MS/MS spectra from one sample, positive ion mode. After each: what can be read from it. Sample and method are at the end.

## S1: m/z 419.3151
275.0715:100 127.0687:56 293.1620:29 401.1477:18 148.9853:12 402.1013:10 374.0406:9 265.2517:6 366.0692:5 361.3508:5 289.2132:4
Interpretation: Tentative composition C26H43O4+. A better scan would help confirm this. Some main peaks are unassigned, so the spectrum may be mixed. It comes off at 7.1 min.

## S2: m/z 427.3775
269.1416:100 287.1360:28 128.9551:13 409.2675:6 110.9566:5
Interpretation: Ion formula C26H51O4+; adduct and structure open. A better scan would help confirm this. Some main peaks are unassigned, so the spectrum may be mixed. It comes off at 7.2 min.

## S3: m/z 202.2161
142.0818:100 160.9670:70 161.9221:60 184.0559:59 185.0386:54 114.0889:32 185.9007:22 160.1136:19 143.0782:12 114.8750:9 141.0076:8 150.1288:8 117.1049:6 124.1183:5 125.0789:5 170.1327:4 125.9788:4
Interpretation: Tentative composition C12H28NO+. Some main peaks are unassigned, so the spectrum may be mixed. It comes off at 7.3 min.

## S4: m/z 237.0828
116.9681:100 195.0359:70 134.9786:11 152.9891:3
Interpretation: Probably not a sample metabolite as such: calcium adduct ion, CaC8H21O3S+. Confidence 0.93. It comes off at 7.6 min.

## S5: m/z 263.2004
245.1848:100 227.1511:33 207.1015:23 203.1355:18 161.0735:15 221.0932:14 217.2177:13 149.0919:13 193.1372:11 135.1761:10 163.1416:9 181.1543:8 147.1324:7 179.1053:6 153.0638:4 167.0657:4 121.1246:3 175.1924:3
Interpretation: Ion formula C17H27O2+; adduct and structure open. A better scan would help confirm this. Some main peaks are unassigned, so the spectrum may be mixed. It comes off at 7.7 min.

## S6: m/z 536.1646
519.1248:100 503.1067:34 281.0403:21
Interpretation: Likely siloxane background ion. A better scan would help confirm this. Confidence 0.93. It comes off at 7.7 min.

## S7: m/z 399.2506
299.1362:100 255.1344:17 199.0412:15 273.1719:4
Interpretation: Ion formula C18H40O7P+; adduct and structure open. A better scan would help confirm this. Some main peaks are unassigned, so the spectrum may be mixed. It comes off at 7.7 min.

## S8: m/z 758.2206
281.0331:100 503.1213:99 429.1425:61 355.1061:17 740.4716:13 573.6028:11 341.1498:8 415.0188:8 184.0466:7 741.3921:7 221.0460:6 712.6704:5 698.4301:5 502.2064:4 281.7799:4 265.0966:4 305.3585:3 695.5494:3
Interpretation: Likely siloxane background ion. A better scan would help confirm this. Confidence 0.93. It comes off at 7.7 min.

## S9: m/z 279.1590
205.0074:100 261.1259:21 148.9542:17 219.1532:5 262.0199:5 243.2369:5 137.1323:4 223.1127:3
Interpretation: Ion formula C16H23O4+; adduct and structure open. A better scan would help confirm this. Some main peaks are unassigned, so the spectrum may be mixed. It comes off at 8.0 min.

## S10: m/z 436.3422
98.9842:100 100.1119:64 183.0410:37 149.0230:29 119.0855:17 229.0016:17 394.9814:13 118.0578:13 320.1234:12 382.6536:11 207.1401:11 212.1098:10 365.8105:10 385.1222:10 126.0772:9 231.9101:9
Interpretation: Low-mass fragments fit 119.0855 C9H11+, 100.1119 C6H14N+. It comes off at 8.0 min.

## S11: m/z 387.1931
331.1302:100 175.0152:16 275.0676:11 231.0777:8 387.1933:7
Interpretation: Losses from the precursor: C4H8 to 331.1302. Ranked ion formulas (unconfirmed): C19H32O6P+ (score 0.18, explains 100%). It comes off at 8.2 min.

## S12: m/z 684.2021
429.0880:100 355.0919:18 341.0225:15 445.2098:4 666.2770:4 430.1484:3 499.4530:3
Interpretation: Likely siloxane background ion. A better scan would help confirm this. Confidence 0.93. It comes off at 8.2 min.

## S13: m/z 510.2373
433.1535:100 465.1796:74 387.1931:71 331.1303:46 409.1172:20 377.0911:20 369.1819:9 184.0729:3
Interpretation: Losses from the precursor: C2H7N to 465.1796. Ranked ion formulas (unconfirmed): C31H32N3O4+ (score 0.40, explains 87%). It comes off at 8.2 min.

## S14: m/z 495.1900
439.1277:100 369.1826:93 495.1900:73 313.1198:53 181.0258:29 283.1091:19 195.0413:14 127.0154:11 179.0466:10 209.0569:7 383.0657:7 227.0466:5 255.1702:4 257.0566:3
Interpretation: Losses from the precursor: C4H8 to 439.1277. Ranked ion formulas (unconfirmed): C21H37O9P2+ (score 0.62, explains 97%). The first would be C21H36O9P2 as [M+H]+. Assuming C21H37O9P2+: fragments: 439.1277 C17H29O9P2+, 383.0657 C13H21O9P2+, 369.1826 C19H30O5P+, 313.1198 C15H22O5P+, 283.1091 C14H20O4P+, 227.0466 C10H12O4P+, 209.0569 C7H14O5P+, 195.0413 C6H12O5P+, 181.0258 C5H10O5P+, 179.0466 C6H12O4P+, 127.0154 C2H8O4P+. It comes off at 8.4 min.

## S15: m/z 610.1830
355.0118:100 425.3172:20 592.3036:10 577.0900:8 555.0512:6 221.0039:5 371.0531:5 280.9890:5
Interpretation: Likely siloxane background ion. A better scan would help confirm this. Confidence 0.93. It comes off at 8.5 min.

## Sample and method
Organism: Mus musculus
Acquired on: LTQ Orbitrap Velos
This injection: time: 4 days; method: lipidomics LC-MS/MS positive mode, LTQ Orbitrap Velos; material: lung
Data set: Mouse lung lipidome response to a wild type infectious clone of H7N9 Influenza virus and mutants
Tags: omics, lipidomics, H7N9
